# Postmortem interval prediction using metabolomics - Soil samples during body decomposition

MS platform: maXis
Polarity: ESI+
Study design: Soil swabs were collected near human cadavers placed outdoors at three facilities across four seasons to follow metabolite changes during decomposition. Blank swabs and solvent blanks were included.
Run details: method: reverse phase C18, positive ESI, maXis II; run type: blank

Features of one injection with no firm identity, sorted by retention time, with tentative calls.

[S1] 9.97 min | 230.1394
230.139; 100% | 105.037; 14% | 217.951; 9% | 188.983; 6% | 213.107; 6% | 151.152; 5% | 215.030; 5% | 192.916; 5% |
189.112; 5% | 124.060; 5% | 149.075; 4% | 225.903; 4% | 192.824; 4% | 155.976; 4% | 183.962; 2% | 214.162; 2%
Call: Best ion formula, uncertain: C12H16N5+. Another ion of the same compound would help confirm this.

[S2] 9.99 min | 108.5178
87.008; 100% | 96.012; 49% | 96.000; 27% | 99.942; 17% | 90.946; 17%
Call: Reads as inorganic or metal-containing ion. This scan alone may not settle the call.

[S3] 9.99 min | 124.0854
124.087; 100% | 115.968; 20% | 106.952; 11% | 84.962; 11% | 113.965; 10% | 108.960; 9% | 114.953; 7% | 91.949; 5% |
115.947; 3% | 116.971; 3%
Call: Reads as inorganic or metal-containing ion. This scan alone may not settle the call.

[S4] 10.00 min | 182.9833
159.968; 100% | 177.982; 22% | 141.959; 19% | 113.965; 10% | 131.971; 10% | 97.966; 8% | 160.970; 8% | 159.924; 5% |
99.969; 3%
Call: Reads as inorganic or metal-containing ion.

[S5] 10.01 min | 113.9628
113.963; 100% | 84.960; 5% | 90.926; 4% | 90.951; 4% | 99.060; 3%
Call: Reads as inorganic or metal-containing ion. This scan alone may not settle the call.

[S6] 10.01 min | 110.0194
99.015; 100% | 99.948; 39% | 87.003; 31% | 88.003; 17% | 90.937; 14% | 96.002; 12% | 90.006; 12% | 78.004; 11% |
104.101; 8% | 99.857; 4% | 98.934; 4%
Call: Likely magnesium adduct ion: MgC2H7O2Na+. This scan alone may not settle the call.
